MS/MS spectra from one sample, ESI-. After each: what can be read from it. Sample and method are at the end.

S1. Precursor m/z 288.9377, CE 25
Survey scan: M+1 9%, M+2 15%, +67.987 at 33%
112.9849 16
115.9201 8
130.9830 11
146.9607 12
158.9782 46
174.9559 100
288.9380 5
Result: Likely inorganic or metal-containing ion. Retention time: 209 s.

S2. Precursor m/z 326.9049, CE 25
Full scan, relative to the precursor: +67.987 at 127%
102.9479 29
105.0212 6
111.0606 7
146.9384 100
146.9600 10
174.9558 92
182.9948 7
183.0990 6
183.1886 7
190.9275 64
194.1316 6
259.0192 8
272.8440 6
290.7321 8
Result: Likely inorganic or metal-containing ion. Retention time: 209 s.

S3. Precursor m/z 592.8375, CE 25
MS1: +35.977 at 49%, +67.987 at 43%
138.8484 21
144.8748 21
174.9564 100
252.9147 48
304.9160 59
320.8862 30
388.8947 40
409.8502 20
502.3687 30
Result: Likely inorganic or metal-containing ion. Retention time: 209 s.

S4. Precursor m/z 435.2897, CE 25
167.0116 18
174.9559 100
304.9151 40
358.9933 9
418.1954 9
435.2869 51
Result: Ion formula probably C22H44O6P-. A better scan would help confirm this. Some main peaks are unassigned, so the spectrum may be mixed. The spectrum may be mixed. Retention time: 210 s.

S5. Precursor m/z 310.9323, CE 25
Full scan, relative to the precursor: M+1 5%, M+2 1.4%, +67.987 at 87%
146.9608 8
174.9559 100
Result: Likely inorganic or metal-containing ion. Retention time: 210 s.

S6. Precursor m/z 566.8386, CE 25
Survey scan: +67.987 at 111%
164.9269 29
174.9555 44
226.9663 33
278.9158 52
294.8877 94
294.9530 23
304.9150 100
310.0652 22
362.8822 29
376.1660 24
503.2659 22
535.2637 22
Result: Likely inorganic or metal-containing ion. Retention time: 211 s.

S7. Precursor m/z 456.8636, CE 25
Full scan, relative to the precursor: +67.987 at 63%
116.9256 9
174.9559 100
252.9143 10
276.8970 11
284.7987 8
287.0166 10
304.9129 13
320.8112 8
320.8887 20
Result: Likely inorganic or metal-containing ion. Retention time: 211 s.

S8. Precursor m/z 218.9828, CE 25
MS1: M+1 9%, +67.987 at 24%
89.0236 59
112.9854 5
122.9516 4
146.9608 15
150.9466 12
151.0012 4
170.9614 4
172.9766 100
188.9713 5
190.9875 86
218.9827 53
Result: Likely inorganic or metal-containing ion. Retention time: 211 s.

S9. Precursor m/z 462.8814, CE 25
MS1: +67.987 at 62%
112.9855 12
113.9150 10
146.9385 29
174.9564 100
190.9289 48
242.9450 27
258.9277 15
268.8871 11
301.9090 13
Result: Likely inorganic or metal-containing ion. Retention time: 211 s.

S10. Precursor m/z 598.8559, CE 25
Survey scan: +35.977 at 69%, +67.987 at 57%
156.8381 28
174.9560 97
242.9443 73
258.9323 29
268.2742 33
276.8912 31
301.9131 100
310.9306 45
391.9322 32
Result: Likely inorganic or metal-containing ion. Retention time: 212 s.

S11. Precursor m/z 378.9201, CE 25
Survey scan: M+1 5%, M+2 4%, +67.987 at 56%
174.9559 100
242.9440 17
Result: Likely inorganic or metal-containing ion. Retention time: 212 s.

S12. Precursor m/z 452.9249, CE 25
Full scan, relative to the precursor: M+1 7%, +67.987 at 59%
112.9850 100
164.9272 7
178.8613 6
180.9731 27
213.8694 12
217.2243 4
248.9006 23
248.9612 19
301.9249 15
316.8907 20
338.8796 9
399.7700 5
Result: Likely inorganic or metal-containing ion. Retention time: 212 s.

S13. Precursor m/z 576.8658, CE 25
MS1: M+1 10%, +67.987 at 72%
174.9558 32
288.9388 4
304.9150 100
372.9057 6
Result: Likely inorganic or metal-containing ion. Retention time: 212 s.

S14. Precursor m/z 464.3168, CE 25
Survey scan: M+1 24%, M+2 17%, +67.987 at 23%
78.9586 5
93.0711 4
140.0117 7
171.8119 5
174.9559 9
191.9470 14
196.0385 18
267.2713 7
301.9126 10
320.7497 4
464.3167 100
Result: The ion is C23H47NO6P-. A better scan would help confirm this. Retention time: 213 s.

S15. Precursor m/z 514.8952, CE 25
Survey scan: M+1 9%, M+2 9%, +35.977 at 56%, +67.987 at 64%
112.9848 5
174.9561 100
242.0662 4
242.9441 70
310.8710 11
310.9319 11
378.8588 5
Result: Likely inorganic or metal-containing ion. Retention time: 213 s.

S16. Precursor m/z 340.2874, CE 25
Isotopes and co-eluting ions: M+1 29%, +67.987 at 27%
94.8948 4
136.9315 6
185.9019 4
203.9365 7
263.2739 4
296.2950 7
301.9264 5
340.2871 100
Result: Ion formula probably C20H38NO3-. Retention time: 213 s.

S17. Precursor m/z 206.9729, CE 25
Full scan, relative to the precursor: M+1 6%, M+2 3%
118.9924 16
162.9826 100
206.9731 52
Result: Likely inorganic or metal-containing ion. A better scan would help confirm this. Retention time: 213 s.

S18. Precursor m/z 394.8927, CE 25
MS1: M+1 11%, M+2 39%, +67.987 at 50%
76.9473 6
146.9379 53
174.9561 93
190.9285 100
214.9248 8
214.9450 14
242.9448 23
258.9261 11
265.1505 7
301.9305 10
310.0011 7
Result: Likely inorganic or metal-containing ion. Retention time: 214 s.

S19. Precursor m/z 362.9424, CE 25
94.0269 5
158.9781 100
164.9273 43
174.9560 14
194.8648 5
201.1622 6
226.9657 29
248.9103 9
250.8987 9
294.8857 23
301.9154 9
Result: Likely inorganic or metal-containing ion. The spectrum may be mixed. Retention time: 214 s.

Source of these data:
Organism or sample type: Homo sapiens
MS platform: ABI Sciex 6600 TripleTOF
Preparation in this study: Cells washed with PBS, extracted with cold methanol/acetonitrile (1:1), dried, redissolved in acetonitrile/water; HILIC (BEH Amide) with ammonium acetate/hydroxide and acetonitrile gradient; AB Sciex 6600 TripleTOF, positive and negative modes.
Material: Cultured cells
Genotype: wild type
Strain: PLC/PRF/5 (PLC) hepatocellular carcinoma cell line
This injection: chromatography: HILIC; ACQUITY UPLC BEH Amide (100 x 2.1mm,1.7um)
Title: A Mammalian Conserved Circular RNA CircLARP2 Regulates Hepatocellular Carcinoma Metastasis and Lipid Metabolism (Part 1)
